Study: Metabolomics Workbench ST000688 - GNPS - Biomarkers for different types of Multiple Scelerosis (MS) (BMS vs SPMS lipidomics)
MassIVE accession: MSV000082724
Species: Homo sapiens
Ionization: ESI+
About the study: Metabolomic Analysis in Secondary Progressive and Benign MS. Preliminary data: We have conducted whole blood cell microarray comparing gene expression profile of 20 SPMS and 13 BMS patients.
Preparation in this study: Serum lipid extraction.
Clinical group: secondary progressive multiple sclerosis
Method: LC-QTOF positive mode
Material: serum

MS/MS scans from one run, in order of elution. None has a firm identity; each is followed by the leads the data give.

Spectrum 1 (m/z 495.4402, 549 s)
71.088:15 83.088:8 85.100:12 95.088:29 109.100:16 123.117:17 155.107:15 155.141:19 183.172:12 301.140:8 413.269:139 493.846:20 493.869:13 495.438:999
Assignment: Best ion formula, uncertain: C31H59O4+.

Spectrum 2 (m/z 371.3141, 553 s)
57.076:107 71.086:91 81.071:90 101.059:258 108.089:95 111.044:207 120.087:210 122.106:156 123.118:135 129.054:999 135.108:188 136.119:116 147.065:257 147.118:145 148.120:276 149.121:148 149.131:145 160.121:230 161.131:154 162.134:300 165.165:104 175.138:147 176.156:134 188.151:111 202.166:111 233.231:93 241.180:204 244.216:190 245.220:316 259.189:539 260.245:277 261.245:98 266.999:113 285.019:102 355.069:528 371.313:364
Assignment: Best ion formula, uncertain: C22H43O4+. A better scan would help confirm this.

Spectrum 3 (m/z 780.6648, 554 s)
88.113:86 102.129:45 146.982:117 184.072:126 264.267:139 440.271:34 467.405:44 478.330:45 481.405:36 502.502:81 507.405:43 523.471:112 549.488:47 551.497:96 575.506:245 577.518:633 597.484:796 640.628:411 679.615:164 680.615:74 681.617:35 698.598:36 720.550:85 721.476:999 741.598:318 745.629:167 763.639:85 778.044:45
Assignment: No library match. No formula scored well. Losses from the precursor: H2O + NH3 to 745.629. Small ions: 88.113 C5H14N+.

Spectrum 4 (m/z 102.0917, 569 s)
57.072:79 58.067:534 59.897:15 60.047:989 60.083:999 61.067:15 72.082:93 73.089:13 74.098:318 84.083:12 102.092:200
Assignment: Best ion formula, uncertain: C5H12NO+.

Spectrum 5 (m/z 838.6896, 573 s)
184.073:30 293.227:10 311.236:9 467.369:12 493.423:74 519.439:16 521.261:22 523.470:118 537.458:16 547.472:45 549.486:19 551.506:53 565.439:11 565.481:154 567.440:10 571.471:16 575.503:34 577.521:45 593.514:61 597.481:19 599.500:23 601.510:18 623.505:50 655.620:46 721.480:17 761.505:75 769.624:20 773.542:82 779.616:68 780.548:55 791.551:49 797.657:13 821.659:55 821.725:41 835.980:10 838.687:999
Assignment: Ion formula C53H92NO6+; adduct and structure open. Likely class: Glycerolipids. A better scan would help confirm this.
Fragment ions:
- 838.687: precursor
- 821.659: C53H89O6+ loss of NH3
- 779.616: C50H83O6+ loss of C3H9N
- 623.505: C41H67O4+
- 599.500: C39H67O4+
- 593.514: C37H69O5+
- 577.521: C37H69O4+
- 575.503: C37H67O4+
- 571.471: C37H63O4+
- 567.440: C37H59O4+
- 565.481: C35H65O5+
- 549.486: C35H65O4+
- 547.472: C35H63O4+
- 523.470: C33H63O4+
- 519.439: C33H59O4+
- 493.423: C31H57O4+
- 467.369: C28H51O5+
- 311.236: C22H31O+
- 293.227: C22H29+

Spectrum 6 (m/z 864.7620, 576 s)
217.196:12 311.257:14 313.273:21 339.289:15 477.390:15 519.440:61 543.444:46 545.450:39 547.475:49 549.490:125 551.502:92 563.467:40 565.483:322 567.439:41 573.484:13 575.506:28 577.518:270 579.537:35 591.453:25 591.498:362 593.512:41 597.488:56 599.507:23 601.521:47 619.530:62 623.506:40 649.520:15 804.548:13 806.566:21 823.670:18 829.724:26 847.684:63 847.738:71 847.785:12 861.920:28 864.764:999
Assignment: Best ion formula, uncertain: C53H102NO7+.
Fragment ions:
- 864.764: precursor
- 847.738: C53H99O7+ loss of NH3
- 829.724: C53H97O6+ loss of H2O + NH3
- 619.530: C39H71O5+
- 593.512: C37H69O5+
- 591.498: C37H67O5+
- 579.537: C37H71O4+
- 577.518: C37H69O4+
- 575.506: C37H67O4+
- 565.483: C35H65O5+
- 563.467: C35H63O5+
- 551.502: C35H67O4+
- 549.490: C35H65O4+
- 547.475: C35H63O4+
- 519.440: C33H59O4+
- 477.390: C30H53O4+
- 339.289: C21H39O3+
- 313.273: C19H37O3+

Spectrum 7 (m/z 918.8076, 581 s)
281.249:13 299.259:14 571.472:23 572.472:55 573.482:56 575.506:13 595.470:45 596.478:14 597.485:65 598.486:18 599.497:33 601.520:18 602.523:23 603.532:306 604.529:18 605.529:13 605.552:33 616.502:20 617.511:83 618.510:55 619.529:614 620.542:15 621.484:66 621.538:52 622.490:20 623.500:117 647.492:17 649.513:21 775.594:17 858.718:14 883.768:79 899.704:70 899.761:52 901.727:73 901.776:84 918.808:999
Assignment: Best ion formula, uncertain: C57H108NO7+.
Fragment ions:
- 918.808: precursor
- 883.768: C57H103O6+ loss of H2O + NH3
- 619.529: C39H71O5+
- 618.510: C38H68NO5+
- 617.511: C39H69O5+
- 605.552: C39H73O4+
- 603.532: C39H71O4+

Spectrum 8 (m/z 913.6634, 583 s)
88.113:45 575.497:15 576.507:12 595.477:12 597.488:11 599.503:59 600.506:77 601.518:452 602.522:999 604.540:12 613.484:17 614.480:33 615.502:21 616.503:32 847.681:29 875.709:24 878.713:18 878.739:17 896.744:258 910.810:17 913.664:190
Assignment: Best ion formula, uncertain: C57H94KO6+. This ion alone may not settle the call.
Fragment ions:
- 913.664: precursor
- 601.518: C39H69O4+
- 599.503: C39H67O4+

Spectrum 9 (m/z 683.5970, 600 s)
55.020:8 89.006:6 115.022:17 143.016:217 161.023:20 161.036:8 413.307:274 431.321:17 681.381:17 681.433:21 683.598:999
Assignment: [M+H]+ of C42H82O4S; a weak lead is octadecyl 3-(3-octadecoxy-3-oxopropyl)sulfanylpropanoate, CCCCCCCCCCCCCCCCCCOC(=O)CCSCCC(=O)OCCCCCCCCCCCCCCCCCC or something close to it.
Structure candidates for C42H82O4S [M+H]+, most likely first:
- octadecyl 3-(3-octadecoxy-3-oxopropyl)sulfanylpropanoate, CCCCCCCCCCCCCCCCCCOC(=O)CCSCCC(=O)OCCCCCCCCCCCCCCCCCC (0.61)
- other (0.39)
Fragment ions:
- 683.598: precursor
- 431.321: C24H47O4S+
- 413.307: C24H45O3S+
- 143.016: C6H7O2S+
- 115.022: C5H7OS+

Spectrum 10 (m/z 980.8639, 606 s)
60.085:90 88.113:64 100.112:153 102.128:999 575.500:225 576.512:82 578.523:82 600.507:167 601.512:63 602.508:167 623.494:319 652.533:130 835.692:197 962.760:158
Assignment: Best ion formula, uncertain: C63H114NO6+. Likely class: Glycerolipids.
Fragment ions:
- 652.533: C42H70NO4+
- 576.512: C40H66NO+
- 575.500: C37H67O4+

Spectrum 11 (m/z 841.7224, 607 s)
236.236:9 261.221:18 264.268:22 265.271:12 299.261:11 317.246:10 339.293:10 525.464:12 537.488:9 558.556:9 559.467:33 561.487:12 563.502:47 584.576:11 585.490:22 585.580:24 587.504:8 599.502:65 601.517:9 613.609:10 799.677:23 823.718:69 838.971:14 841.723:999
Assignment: Best ion formula, uncertain: C54H97O6+.
Fragment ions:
- 841.723: precursor
- 823.718: C54H95O5+ loss of H2O
- 799.677: C51H91O6+ loss of C3H6
- 613.609: C39H81O4+
- 601.517: C39H69O4+
- 599.502: C39H67O4+
- 587.504: C38H67O4+
- 585.580: C37H77O4+
- 585.490: C38H65O4+
- 563.502: C36H67O4+
- 561.487: C36H65O4+
- 559.467: C36H63O4+
- 537.488: C34H65O4+
- 525.464: C36H61O2+
- 317.246: C21H33O2+
- 261.221: C18H29O+

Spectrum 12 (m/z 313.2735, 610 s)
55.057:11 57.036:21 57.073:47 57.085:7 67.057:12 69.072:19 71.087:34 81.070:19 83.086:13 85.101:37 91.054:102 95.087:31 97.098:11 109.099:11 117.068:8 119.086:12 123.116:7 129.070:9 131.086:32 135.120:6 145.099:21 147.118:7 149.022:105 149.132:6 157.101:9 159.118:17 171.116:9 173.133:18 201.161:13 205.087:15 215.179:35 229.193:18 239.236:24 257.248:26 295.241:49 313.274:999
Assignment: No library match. No formula scored well. Small ions: 91.054 C7H7+, 85.101 C6H13+, 83.086 C6H11+, 81.070 C6H9+. Commonly read as 91.054 (benzyl or tropylium), though other structures fit.

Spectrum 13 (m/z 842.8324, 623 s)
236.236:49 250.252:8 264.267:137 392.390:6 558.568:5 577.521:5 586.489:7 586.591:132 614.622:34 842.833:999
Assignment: A weak lead: Cer 56:3;O2, C56H107NO3, [M+H]+.
Fragment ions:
- 842.833: precursor
- 614.622: C42H80NO+
- 586.591: C40H76NO+
- 392.390: C26H50NO+
- 264.267: C18H34N+
- 250.252: C17H32N+
- 236.236: C16H30N+

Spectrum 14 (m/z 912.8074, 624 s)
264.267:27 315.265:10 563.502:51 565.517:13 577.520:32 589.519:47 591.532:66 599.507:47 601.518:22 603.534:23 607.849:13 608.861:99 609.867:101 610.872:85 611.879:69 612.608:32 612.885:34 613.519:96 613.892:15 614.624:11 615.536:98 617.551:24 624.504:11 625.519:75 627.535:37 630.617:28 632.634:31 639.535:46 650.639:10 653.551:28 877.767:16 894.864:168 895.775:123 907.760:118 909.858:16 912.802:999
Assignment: Ion formula C58H106NO6+; adduct and structure open. Likely class: Glycerolipids.
Fragment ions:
- 912.802: precursor
- 895.775: C58H103O6+ loss of NH3
- 877.767: C58H101O5+ loss of H2O + NH3
- 653.551: C43H73O4+
- 650.639: C42H84NO3+
- 639.535: C42H71O4+
- 632.634: C42H82NO2+
- 630.617: C42H80NO2+
- 627.535: C41H71O4+
- 625.519: C41H69O4+
- 617.551: C40H73O4+
- 615.536: C40H71O4+
- 614.624: C42H80NO+
- 613.519: C40H69O4+
- 612.608: C42H78NO+
- 603.534: C39H71O4+
- 601.518: C39H69O4+
- 599.507: C39H67O4+
- 591.532: C38H71O4+
- 589.519: C38H69O4+
- 577.520: C37H69O4+
- 565.517: C36H69O4+
- 563.502: C36H67O4+
- 264.267: C18H34N+

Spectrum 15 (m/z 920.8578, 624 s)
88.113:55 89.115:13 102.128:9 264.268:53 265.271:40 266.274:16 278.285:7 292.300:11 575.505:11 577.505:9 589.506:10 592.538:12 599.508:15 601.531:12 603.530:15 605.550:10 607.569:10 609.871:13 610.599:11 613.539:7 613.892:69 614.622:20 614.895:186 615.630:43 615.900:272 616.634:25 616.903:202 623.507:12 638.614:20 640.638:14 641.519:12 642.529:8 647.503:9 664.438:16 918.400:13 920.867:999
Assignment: Best ion formula, uncertain: C58H114NO6+. A better scan would help confirm this.
